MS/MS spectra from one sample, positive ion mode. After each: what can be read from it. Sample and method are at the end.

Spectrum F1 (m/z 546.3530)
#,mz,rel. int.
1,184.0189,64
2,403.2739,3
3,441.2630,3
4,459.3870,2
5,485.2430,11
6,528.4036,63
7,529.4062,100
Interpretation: Composition C28H53NO7P+; not identified further. This scan alone may not settle the call. Some main peaks are unassigned, so the spectrum may be mixed. Retention 16.6 min.

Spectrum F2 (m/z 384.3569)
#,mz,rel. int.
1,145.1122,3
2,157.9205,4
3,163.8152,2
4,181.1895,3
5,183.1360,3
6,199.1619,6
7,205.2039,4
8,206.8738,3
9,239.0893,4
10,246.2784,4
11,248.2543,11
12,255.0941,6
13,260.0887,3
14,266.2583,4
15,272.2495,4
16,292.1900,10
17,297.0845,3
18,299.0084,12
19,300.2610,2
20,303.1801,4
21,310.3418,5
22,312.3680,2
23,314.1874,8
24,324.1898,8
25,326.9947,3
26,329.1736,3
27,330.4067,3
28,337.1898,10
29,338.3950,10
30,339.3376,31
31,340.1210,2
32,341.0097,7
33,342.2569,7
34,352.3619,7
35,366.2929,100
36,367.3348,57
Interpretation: Tentative composition C22H46N3O2+. This scan alone may not settle the call. Retention 16.7 min.

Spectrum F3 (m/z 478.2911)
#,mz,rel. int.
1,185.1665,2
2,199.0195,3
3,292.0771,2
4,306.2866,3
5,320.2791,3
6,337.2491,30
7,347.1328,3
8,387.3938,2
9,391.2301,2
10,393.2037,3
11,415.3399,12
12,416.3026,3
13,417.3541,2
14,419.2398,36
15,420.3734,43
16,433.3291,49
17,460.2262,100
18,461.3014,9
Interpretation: Composition C23H45NO7P+; not identified further. This scan alone may not settle the call. Retention 16.9 min.

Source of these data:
Organism or sample type: Mus musculus
Instrument: LTQ Orbitrap Velos
Treatment: wild-type West Nile virus
Strain: C57BL/6J
Extract: MPLEx chloroform/methanol, lipid phase
Method: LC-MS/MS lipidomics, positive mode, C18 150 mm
Material: brain cortex
Time: 4 days
Study: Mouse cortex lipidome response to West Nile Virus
